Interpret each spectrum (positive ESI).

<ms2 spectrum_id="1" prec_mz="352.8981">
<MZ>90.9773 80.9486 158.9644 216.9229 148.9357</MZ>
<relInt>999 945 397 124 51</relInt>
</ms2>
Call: Reads as inorganic or metal-containing ion. Estimated probability 0.80. Retention 520 s. Energy setting: 27.5.

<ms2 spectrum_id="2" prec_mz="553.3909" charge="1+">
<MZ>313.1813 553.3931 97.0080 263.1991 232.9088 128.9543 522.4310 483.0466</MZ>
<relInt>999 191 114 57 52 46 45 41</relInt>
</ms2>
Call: [M+Na]+ of C30H58O5S; probably CCCCCCCCCCCCOC(=O)CCSCCC(=O)OCCCCCCC(O)CCCCC or a near isomer. Class: Carboxylic acids and derivatives. This ion alone may not settle the call. Estimated probability 0.81. Retention 521 s. Energy setting: 27.5.
Peak formulas, by exact mass: 97.0080 = C3H6NaS+; 263.1991 = C15H28NaO2+; 313.1813 = C15H30NaO3S+; 553.3931 = C30H58NaO5S+ (precursor)

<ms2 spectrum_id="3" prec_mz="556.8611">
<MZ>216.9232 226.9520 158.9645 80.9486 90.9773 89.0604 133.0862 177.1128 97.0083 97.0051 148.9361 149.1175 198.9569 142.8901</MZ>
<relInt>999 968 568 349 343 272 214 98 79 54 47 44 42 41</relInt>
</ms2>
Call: Reads as inorganic or metal-containing ion. Estimated probability 0.80. Retention 521 s. Energy setting: 27.5.

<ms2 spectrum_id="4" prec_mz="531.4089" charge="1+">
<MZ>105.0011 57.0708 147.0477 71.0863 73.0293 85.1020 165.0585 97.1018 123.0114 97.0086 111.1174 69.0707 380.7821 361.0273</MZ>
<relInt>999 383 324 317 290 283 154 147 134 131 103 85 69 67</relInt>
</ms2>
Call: [M+H]+ of C30H58O5S; probably CCCCCCCCCCCCOC(=O)CCSCCC(=O)OCCCCCCC(O)CCCCC or a near isomer. Class: Carboxylic acids and derivatives. A better scan would help confirm this. Estimated probability 0.81. Retention 521 s. Energy setting: 27.5.
Candidates for C30H58O5S [M+H]+, with the chance of each: Didodecyl 3,3'-sulphinylbispropionate, CCCCCCCCCCCCOC(=O)CC[S+]([O-])CCC(=O)OCCCCCCCCCCCC, p=30%; CCCCCCCCCCCCOC(=O)CCSCCC(=O)OCCCCCCC(O)CCCCC, p=4%; CCCCCCCCCCCCOC(=O)CCSCC(O)C(=O)OCCCCCCCCCCCC, p=3%; CC(C)CCCCCCCCCOC(=O)CC[S+]([O-])CCC(=O)OCCCCCCCCCC(C)C (in silico), p=3%; other, p=60%
Peak formulas, by exact mass: 57.0708 = C4H9+; 69.0707 = C5H9+; 71.0863 = C5H11+; 73.0293 = C3H5O2+; 85.1020 = C6H13+; 97.1018 = C7H13+; 105.0011 = C3H5O2S+; 111.1174 = C8H15+; 123.0114 = C3H7O3S+; 147.0477 = C6H11O2S+; 165.0585 = C6H13O3S+

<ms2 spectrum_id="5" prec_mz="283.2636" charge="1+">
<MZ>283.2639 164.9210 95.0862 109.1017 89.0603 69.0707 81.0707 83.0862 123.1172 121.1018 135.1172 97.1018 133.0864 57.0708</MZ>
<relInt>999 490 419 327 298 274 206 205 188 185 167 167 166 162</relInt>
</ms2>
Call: C18H35O2+; most likely C18H34O2 as [M+H]+. No structure assigned. Estimated probability 0.77. Retention 522 s. Energy setting: 27.5.
Peak formulas, by exact mass: 57.0708 = C4H9+; 69.0707 = C5H9+; 81.0707 = C6H9+; 83.0862 = C6H11+; 95.0862 = C7H11+; 97.1018 = C7H13+; 109.1017 = C8H13+; 121.1018 = C9H13+; 123.1172 = C9H15+; 135.1172 = C10H15+; 283.2639 = C18H35O2+ (precursor)

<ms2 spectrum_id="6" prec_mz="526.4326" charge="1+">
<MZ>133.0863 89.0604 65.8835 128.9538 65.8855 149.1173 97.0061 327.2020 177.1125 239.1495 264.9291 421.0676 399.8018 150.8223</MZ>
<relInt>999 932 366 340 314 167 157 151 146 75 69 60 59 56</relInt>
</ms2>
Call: C27H60NO8+; most likely C27H56O8 as [M+NH4]+. No structure assigned. Class: Organooxygen compounds. A better scan would help confirm this. Estimated probability 0.92. Retention 522 s. Energy setting: 27.5.
Candidates for C27H56O8 [M+NH4]+, with the chance of each: CCCCCCCCCCCCCOCCOCCOCCOCCOCCOCCOCCO, p=17%; CCCCCCCCCCCC(C)OCCOCCOCCOCCOCCOCCOCCO (in silico), p=9%; other, p=74%
Peak formulas, by exact mass: 149.1173 = C7H17O3+; 239.1495 = C10H23O6+; 327.2020 = C14H31O8+

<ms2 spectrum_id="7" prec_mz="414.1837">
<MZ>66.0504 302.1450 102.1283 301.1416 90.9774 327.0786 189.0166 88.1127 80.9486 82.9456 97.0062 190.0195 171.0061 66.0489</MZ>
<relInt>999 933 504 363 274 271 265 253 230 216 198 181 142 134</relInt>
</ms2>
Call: Fragments with one fitting formula: 102.1283 C6H16N+, 88.1127 C5H14N+. No confident formula. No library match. The spectrum may be mixed. Retention 522 s. Energy setting: 27.5.

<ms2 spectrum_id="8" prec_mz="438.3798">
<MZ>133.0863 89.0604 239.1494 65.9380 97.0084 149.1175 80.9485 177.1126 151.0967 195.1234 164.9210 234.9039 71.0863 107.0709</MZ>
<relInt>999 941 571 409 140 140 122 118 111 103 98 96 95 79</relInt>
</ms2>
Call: C23H52NO6+; most likely C23H48O6 as [M+NH4]+. No structure assigned. Class: Organooxygen compounds. Estimated probability 0.89. Retention 523 s. Energy setting: 27.5.
Candidates for C23H48O6 [M+NH4]+, with the chance of each: 2-[2-[2-[2-(2-tridecoxyethoxy)ethoxy]ethoxy]ethoxy]ethanol, CCCCCCCCCCCCCOCCOCCOCCOCCOCCO, p=30%; CCCCCCCCCCCC(C)OCCOCCOCCOCCOCCO (in silico), p=7%; other, p=63%
Peak formulas, by exact mass: 71.0863 = C5H11+; 107.0709 = C4H11O3+; 149.1175 = C7H17O3+; 151.0967 = C6H15O4+; 195.1234 = C8H19O5+; 239.1494 = C10H23O6+

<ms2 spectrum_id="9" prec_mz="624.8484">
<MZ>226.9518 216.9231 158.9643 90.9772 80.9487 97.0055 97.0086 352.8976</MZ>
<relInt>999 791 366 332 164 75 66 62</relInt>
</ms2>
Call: Reads as inorganic or metal-containing ion. Estimated probability 0.80. Retention 524 s. Energy setting: 27.5.

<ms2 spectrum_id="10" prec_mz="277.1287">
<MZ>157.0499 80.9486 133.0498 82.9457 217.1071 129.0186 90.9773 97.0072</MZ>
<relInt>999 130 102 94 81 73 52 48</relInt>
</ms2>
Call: Likely Triethyl citrate, CCOC(=O)CC(O)(CC(=O)OCC)C(=O)OCC (C12H20O7, [M+H]+). Estimated probability 0.87. Retention 525 s. Energy setting: 27.5.
Candidates for C12H20O7 [M+H]+, with the chance of each: Triethyl citrate, CCOC(=O)CC(O)(CC(=O)OCC)C(=O)OCC, p=87%; other, p=13%
Peak formulas, by exact mass: 129.0186 = C5H5O4+; 133.0498 = C5H9O4+; 157.0499 = C7H9O4+; 217.1071 = C10H17O5+ (C2H4O2 lost)

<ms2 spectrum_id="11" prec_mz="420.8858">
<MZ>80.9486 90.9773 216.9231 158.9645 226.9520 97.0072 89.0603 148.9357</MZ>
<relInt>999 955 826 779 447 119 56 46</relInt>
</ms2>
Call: Reads as inorganic or metal-containing ion. Estimated probability 0.80. Retention 526 s. Energy setting: 27.5.

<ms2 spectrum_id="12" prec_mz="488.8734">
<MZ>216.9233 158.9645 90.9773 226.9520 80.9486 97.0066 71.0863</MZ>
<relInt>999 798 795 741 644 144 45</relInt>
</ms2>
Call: Reads as inorganic or metal-containing ion. Estimated probability 0.80. Retention 526 s. Energy setting: 27.5.

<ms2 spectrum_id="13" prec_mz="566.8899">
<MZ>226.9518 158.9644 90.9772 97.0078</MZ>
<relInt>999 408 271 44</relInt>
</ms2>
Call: Reads as inorganic or metal-containing ion. Estimated probability 0.80. Retention 526 s. Energy setting: 27.5.

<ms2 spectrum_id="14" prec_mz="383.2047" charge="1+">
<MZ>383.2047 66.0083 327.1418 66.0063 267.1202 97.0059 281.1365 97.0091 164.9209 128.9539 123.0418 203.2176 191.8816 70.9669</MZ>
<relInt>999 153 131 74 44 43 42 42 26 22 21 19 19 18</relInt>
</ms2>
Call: [M+Na]+ of C18H32O7; probably Tributyl citrate, CCCCOC(=O)CC(O)(CC(=O)OCCCC)C(=O)OCCCC or a near isomer. Estimated probability 0.74. Retention 526 s. Energy setting: 27.5.
Candidates for C18H32O7 [M+Na]+, with the chance of each: Tributyl citrate, CCCCOC(=O)CC(O)(CC(=O)OCCCC)C(=O)OCCCC, p=24%; tris(2-methylpropyl) 2-hydroxypropane-1,2,3-tricarboxylate, CC(C)COC(=O)CC(O)(CC(=O)OCC(C)C)C(=O)OCC(C)C, p=16%; other, p=60%
Peak formulas, by exact mass: 123.0418 = C5H8NaO2+; 281.1365 = C13H22NaO5+; 327.1418 = C14H24NaO7+ (C4H8 lost); 383.2047 = C18H32NaO7+ (precursor)

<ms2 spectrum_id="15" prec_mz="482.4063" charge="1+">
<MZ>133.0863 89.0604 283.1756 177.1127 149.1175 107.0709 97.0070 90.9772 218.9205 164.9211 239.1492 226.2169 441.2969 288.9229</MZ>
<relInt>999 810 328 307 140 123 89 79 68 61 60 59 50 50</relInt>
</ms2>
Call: C25H56NO7+; most likely C25H52O7 as [M+NH4]+. No structure assigned. Estimated probability 0.88. Retention 527 s. Energy setting: 27.5.
Candidates for C25H52O7 [M+NH4]+, with the chance of each: CCCCCCCCCCCCCOCCOCCOCCOCCOCCOCCO, p=27%; CCCCCCCCCCCC(C)OCCOCCOCCOCCOCCOCCO (in silico), p=8%; other, p=65%
Peak formulas, by exact mass: 107.0709 = C4H11O3+; 149.1175 = C7H17O3+; 226.2169 = C14H28NO+; 239.1492 = C10H23O6+; 283.1756 = C12H27O7+

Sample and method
Source: Homo sapiens
MS platform: Thermo Q Exactive Orbitrap
Time: day 6
Extract: hexane phase
Method: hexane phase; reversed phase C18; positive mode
Strain: TERT-hWA
Material: Adipocyte spheroids
Treatment: adipogenic differentiation cocktail
Title: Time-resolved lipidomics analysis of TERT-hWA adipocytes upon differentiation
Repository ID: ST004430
